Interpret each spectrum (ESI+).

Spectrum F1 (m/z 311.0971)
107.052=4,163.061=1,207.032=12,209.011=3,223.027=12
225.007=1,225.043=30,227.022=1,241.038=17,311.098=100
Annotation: Reads as siloxane background ion. RT = 8.2 min

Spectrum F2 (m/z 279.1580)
149.023=100 (C8H5O3+),184.074=4,240.098=4
Annotation: [M+H]+ of C16H22O4; a weak lead is Dibutyl phthalate, CCCCOC(=O)c1ccccc1C(=O)OCCCC or something close to it. Likely class: Benzene and substituted derivatives. RT = 6.9 min.
Chance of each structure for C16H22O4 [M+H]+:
Dibutyl phthalate, CCCCOC(=O)c1ccccc1C(=O)OCCCC (0.51)
Diisobutyl phthalate, CC(C)COC(=O)c1ccccc1C(=O)OCC(C)C (0.07)
MEHP, CCCCC(CC)COC(=O)c1ccccc1C(=O)O (0.05)
other (0.37)

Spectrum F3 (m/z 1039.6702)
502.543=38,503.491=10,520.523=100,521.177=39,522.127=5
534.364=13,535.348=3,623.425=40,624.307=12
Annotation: Best ion formula, uncertain: C52H101N2O14P2+. This scan alone may not settle the call. Some main peaks are unassigned, so the spectrum may be mixed. RT = 6.8 min

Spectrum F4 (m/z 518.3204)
146.982=100 (C2H5NaO4P+),313.273=71 (C19H37O3+),335.255=3,459.248=98 (C21H41NaO7P+ (C3H9N lost)),518.322=22 (precursor)
Annotation: Tentatively the lipid LPC 16:0 (C24H50NO7P, [M+Na]+). RT = 7.2 min

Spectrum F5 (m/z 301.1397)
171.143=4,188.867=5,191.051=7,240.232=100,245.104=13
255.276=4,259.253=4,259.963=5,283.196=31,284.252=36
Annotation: Best ion formula, uncertain: C16H22NaO4+. This scan alone may not settle the call. RT = 8.9 min

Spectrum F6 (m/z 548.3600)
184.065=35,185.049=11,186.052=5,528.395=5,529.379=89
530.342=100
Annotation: The ion is C28H53NO7P+. What was isolated is the M+2 isotope of that ion. RT = 7.3 min

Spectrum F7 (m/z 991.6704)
478.442=38,479.396=8 (C25H56N2O4P+),496.439=100,497.122=41,498.137=4
510.308=14,511.294=3,599.429=45,600.328=12 (C23H56NO12P2+)
Annotation: The ion is C48H101N2O14P2+. This scan alone may not settle the call. RT = 7.5 min

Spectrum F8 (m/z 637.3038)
337.023=6 (C11H15O8P2+),393.086=15 (C15H23O8P2+),469.117=4,525.180=35 (C25H35O8P2+),581.242=100 (C29H43O8P2+ (C4H8 lost))
637.305=15 (precursor)
Annotation: Best ion formula, uncertain: C33H51O8P2+. This ion alone may not settle the call. RT = 7.9 min

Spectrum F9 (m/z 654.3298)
181.026=14 (C5H10O5P+),184.073=43 (C5H15NO4P+),230.095=10 (C10H17NO3P+),313.120=22 (C15H22O5P+),369.182=88 (C19H30O5P+)
542.203=25 (C25H38NO8P2+),581.245=25,598.269=100 (C29H46NO8P2+ (C4H8 lost)),637.305=42 (C33H51O8P2+ (NH3 lost)),654.332=85 (precursor)
Annotation: Best ion formula, uncertain: C33H54NO8P2+. This scan alone may not settle the call. RT = 8.1 min

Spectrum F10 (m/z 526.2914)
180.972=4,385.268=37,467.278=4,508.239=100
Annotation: Best ion formula, uncertain: C27H45NO7P+. This scan alone may not settle the call. Some main peaks are unassigned, so the spectrum may be mixed. RT = 6.7 min

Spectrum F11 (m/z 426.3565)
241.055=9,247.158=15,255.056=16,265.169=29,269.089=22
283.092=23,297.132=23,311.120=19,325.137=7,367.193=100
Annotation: The ion is C25H48NO4+. This scan alone may not settle the call. Some main peaks are unassigned, so the spectrum may be mixed. RT = 7.5 min

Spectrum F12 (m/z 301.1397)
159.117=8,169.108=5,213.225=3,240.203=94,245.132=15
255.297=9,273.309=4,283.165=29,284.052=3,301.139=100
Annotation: The ion is C16H22NaO4+. This ion alone may not settle the call. RT = 7.4 min

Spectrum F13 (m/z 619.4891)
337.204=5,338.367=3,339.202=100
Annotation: Best ion formula, uncertain: C36H68NaO6+. This scan alone may not settle the call. Some main peaks are unassigned, so the spectrum may be mixed. RT = 8.8 min

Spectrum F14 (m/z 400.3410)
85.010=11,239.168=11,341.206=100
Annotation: The ion is C23H46NO4+. This scan alone may not settle the call. Some main peaks are unassigned, so the spectrum may be mixed. RT = 7.2 min

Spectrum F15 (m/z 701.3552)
189.031=14 (C7H10O4P+),241.062=21 (C11H14O4P+),245.094=37 (C11H18O4P+),301.156=3,401.208=100 (C20H34O6P+)
Annotation: Best ion formula, uncertain: C35H59O10P2+. RT = 8.6 min

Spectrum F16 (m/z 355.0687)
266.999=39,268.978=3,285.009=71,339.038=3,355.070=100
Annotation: Reads as siloxane background ion. RT = 7.9 min

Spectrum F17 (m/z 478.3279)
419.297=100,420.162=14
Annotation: The ion is C24H49NO6P+. This scan alone may not settle the call. Some main peaks are unassigned, so the spectrum may be mixed. RT = 7.5 min

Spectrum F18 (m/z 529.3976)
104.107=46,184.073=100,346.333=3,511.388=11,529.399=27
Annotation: Neutral losses: H2O to 511.388. Ranked ion formulas (unconfirmed): C32H53N2O4+, score 0.80; C25H58N2O7P+, score 0.18. Top candidate: [M+H]+ of C32H52N2O4. Under C32H53N2O4+: peaks explained: 511.388 C32H51N2O3+, 104.107 C5H14NO+. RT = 8.0 min

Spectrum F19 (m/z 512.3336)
104.107=75 (C5H14NO+),184.073=100 (C5H15NO4P+),258.110=5 (C8H21NO6P+),494.324=13 (C24H49NO7P+ (H2O lost)),512.334=57 (precursor)
Annotation: Tentatively the lipid LPC 16:0;O (C24H50NO8P, [M+H]+). RT = 6.6 min

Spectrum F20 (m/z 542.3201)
104.107=39 (C5H14NO+),146.982=14 (C2H5NaO4P+),337.274=7 (C21H37O3+),483.247=100 (C23H41NaO7P+ (C3H9N lost)),542.321=8 (precursor)
Annotation: Likely formula C26H50NO7P ([M+Na]+, ion C26H50NNaO7P+). Likely class: Glycerophospholipids. RT = 7.1 min

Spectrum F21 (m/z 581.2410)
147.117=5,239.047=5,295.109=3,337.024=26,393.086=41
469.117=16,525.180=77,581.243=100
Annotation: Neutral losses: C4H8 to 525.180. Fragments with one fitting formula: 147.117 C11H15+. RT = 8.0 min

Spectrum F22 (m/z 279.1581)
95.085=4,149.023=100 (C8H5O3+)
Annotation: [M+H]+ of C16H22O4; a weak lead is Dibutyl phthalate, CCCCOC(=O)c1ccccc1C(=O)OCCCC or something close to it. Likely class: Benzene and substituted derivatives. RT = 7.8 min.
Chance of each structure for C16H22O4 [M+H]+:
Dibutyl phthalate, CCCCOC(=O)c1ccccc1C(=O)OCCCC (0.52)
Diisobutyl phthalate, CC(C)COC(=O)c1ccccc1C(=O)OCC(C)C (0.07)
MEHP, CCCCC(CC)COC(=O)c1ccccc1C(=O)O (0.05)
other (0.36)

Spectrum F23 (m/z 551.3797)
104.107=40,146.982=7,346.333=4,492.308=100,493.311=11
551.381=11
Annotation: Neutral losses: C3H9N to 492.308. Fragments with one fitting formula: 104.107 C5H14NO+. Often a marker: 104.107 (choline); isomers are possible. RT = 7.7 min

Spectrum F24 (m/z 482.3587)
104.107=100 (C5H14NO+),125.000=4,184.073=20 (C5H15NO4P+),482.360=63 (precursor)
Annotation: Probably LPC O-16:0, C24H52NO6P, as [M+H]+. RT = 8.3 min

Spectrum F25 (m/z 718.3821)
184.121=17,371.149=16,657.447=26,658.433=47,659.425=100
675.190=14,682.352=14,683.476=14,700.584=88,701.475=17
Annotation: Best ion formula, uncertain: C35H62NO10P2+. This ion alone may not settle the call. Some main peaks are unassigned, so the spectrum may be mixed. RT = 8.6 min

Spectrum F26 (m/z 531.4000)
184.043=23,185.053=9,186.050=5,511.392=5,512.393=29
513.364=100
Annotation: Best ion formula, uncertain: C33H55O5+. This scan alone may not settle the call. Some main peaks are unassigned, so the spectrum may be mixed. RT = 7.8 min

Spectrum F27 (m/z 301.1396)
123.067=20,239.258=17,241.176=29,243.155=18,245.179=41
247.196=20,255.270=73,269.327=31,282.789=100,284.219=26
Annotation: Best ion formula, uncertain: C16H22NaO4+. This scan alone may not settle the call. RT = 7.0 min

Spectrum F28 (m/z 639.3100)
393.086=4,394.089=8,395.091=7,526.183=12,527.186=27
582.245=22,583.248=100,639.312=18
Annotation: Neutral losses: C4H8 to 583.248. Ranked ion formulas (unconfirmed): C31H47N2O12+, score 0.12. RT = 7.9 min

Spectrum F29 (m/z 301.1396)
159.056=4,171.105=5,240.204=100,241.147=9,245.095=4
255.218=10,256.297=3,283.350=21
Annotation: The ion is C16H22NaO4+. This ion alone may not settle the call. RT = 8.1 min

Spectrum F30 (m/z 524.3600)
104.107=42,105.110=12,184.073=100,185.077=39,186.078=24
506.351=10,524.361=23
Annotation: The ion is C26H53NO7P+. Likely class: Glycerophospholipids. What was isolated is the M+2 isotope of that ion. RT = 7.7 min

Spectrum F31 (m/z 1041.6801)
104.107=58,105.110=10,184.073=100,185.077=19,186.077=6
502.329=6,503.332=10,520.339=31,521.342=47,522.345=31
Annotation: Best ion formula, uncertain: C52H101N2O14P2+. What was isolated is the M+2 isotope of that ion. RT = 6.9 min

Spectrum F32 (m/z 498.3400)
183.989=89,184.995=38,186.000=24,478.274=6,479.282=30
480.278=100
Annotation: Best ion formula, uncertain: C27H48NO7+. This scan alone may not settle the call. Some main peaks are unassigned, so the spectrum may be mixed. RT = 7.3 min

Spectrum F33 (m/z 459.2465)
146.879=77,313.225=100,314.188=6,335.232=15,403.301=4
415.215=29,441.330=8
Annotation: Best ion formula, uncertain: C21H41NaO7P+. RT = 7.6 min

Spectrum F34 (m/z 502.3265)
361.301=23,443.278=100 (C23H42NO5P+•),484.284=51,485.313=6
Annotation: Probably LPC O-18:4, C26H48NO6P, as [M+H]+. This scan alone may not settle the call. RT = 6.9 min

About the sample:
Source: Homo sapiens
MS platform: LTQ Velos ETD
Study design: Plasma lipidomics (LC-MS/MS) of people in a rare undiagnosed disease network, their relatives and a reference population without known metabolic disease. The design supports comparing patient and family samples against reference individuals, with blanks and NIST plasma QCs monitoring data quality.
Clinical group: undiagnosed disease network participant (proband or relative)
Method: LC-MS/MS lipidomics positive mode
Material: blood plasma
Data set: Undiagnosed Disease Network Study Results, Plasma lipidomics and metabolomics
